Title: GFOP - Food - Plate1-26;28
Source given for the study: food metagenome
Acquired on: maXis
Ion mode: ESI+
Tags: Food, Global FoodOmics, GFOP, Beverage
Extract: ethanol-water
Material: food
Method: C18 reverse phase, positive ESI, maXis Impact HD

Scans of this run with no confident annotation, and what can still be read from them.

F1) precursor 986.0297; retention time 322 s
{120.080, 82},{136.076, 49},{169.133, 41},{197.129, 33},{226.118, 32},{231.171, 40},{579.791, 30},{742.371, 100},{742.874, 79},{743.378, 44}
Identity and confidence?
Fragments with one fitting formula: 136.076 C8H10NO+, 120.080 C8H10N+. Commonly read as 136.076 (tyrosine immonium), 120.080 (phenylalanine immonium), though other structures fit.

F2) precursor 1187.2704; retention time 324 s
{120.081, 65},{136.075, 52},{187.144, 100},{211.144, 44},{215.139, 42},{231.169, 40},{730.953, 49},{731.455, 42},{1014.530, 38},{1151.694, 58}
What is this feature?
Fragments with one fitting formula: 120.081 C8H10N+. Commonly read as 120.081 (phenylalanine immonium), though other structures fit.

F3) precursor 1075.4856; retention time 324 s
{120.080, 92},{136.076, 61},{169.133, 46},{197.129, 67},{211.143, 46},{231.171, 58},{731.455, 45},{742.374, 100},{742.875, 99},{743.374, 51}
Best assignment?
Fragments with one fitting formula: 120.080 C8H10N+. Commonly read as 120.080 (phenylalanine immonium), though other structures fit.

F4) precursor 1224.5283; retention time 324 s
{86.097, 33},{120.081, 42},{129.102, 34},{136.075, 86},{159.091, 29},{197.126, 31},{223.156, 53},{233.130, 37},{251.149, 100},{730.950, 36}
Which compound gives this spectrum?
Fragments with one fitting formula: 159.091 C10H11N2+, 120.081 C8H10N+, 86.097 C5H12N+. Commonly read as 159.091 (tryptophan immonium), 120.081 (phenylalanine immonium), 86.097 (leucine or isoleucine immonium), though other structures fit.

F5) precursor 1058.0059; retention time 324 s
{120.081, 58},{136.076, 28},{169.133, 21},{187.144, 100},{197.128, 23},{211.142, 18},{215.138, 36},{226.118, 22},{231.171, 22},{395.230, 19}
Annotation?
Fragments with one fitting formula: 136.076 C8H10NO+, 120.081 C8H10N+. Commonly read as 136.076 (tyrosine immonium), 120.081 (phenylalanine immonium), though other structures fit.

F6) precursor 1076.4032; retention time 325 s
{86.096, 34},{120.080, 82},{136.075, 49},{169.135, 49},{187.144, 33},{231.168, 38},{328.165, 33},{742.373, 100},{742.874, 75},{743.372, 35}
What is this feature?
Fragments with one fitting formula: 120.080 C8H10N+, 86.096 C5H12N+. Commonly read as 120.080 (phenylalanine immonium), 86.096 (leucine or isoleucine immonium), though other structures fit.

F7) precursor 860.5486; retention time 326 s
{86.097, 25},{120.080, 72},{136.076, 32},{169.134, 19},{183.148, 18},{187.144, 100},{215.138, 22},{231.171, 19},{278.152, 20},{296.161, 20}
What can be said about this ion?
Fragments with one fitting formula: 169.134 C9H17N2O+, 120.080 C8H10N+, 86.097 C5H12N+. Commonly read as 120.080 (phenylalanine immonium), 86.097 (leucine or isoleucine immonium), though other structures fit.

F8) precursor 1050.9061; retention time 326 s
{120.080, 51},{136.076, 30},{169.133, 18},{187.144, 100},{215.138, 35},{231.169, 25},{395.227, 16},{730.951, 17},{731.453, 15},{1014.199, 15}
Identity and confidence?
Fragments with one fitting formula: 136.076 C8H10NO+, 120.080 C8H10N+. Commonly read as 136.076 (tyrosine immonium), 120.080 (phenylalanine immonium), though other structures fit.

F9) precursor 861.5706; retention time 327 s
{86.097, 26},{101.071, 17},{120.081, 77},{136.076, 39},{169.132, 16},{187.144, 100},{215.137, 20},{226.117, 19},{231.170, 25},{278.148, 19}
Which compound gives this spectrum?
Fragments with one fitting formula: 120.081 C8H10N+, 101.071 C4H9N2O+. Commonly read as 120.081 (phenylalanine immonium), though other structures fit.

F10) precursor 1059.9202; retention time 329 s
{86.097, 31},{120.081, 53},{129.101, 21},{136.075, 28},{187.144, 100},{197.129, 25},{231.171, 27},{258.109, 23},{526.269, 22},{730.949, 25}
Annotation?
Fragments with one fitting formula: 120.081 C8H10N+, 86.097 C5H12N+. Commonly read as 120.081 (phenylalanine immonium), 86.097 (leucine or isoleucine immonium), though other structures fit.

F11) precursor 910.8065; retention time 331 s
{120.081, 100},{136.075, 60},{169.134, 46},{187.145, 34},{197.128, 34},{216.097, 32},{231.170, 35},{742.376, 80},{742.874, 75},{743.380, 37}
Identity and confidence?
Fragments with one fitting formula: 120.081 C8H10N+. Commonly read as 120.081 (phenylalanine immonium), though other structures fit.

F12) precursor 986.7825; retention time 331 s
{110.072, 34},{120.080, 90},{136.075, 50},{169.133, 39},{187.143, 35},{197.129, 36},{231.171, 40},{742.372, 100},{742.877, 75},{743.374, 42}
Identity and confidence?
Fragments with one fitting formula: 120.080 C8H10N+. Commonly read as 120.080 (phenylalanine immonium), though other structures fit.

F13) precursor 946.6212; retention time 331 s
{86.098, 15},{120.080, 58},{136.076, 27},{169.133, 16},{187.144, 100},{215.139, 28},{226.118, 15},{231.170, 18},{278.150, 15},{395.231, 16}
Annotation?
Fragments with one fitting formula: 136.076 C8H10NO+, 120.080 C8H10N+. Commonly read as 136.076 (tyrosine immonium), 120.080 (phenylalanine immonium), though other structures fit.

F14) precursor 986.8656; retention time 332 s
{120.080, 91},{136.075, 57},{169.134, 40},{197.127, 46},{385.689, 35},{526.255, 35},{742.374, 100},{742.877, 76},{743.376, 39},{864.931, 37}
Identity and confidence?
Fragments with one fitting formula: 169.134 C9H17N2O+, 120.080 C8H10N+. Commonly read as 120.080 (phenylalanine immonium), though other structures fit.

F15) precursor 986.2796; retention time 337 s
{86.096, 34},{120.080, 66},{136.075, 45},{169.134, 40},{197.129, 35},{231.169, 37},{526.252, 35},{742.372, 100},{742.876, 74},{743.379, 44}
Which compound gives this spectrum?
Fragments with one fitting formula: 169.134 C9H17N2O+, 120.080 C8H10N+, 86.096 C5H12N+. Commonly read as 120.080 (phenylalanine immonium), 86.096 (leucine or isoleucine immonium), though other structures fit.

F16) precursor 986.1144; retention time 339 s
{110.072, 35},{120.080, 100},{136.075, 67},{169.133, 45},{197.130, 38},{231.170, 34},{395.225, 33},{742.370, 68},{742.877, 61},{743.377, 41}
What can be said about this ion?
Fragments with one fitting formula: 120.080 C8H10N+. Commonly read as 120.080 (phenylalanine immonium), though other structures fit.

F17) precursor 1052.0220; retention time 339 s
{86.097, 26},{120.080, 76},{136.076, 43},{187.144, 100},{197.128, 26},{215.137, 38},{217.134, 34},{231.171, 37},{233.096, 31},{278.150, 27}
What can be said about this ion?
Fragments with one fitting formula: 136.076 C8H10NO+, 120.080 C8H10N+, 86.097 C5H12N+. Commonly read as 136.076 (tyrosine immonium), 120.080 (phenylalanine immonium), 86.097 (leucine or isoleucine immonium), though other structures fit.

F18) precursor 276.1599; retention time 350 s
{135.044, 100} <C8H7O2+>,{136.047, 13},{274.277, 11}
Identity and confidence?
Best ion formula, uncertain: C16H22NO3+. Class: Benzodioxoles. (p = 0.70)

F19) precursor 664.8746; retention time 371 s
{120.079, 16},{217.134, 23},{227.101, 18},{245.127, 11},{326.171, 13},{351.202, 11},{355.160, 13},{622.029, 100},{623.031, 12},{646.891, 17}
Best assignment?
Unassigned.

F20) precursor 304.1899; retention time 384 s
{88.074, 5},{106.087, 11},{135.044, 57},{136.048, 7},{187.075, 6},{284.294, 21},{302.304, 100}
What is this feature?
Best ion formula, uncertain: C18H26NO3+. Much of the strong signal is not assigned to this ion.

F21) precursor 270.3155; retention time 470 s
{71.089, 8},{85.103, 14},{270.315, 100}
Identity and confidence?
The ion is C18H40N+. A better scan would help confirm this.

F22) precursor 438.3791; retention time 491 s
{89.060, 100},{133.087, 84},{151.097, 16} <C6H15O4+>,{177.113, 18},{195.122, 19} <C8H19O5+>,{239.151, 87}
What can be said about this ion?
Likely formula C23H48O6 ([M+NH4]+, ion C23H52NO6+). Class: Organooxygen compounds. (p = 0.89).
Structure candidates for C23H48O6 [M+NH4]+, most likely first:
0.20 2-[2-[2-[2-(2-tridecoxyethoxy)ethoxy]ethoxy]ethoxy]ethanol, CCCCCCCCCCCCCOCCOCCOCCOCCOCCO
0.11 CCCCCCCCCCCC(C)OCCOCCOCCOCCOCCO (in silico)
0.69 not listed
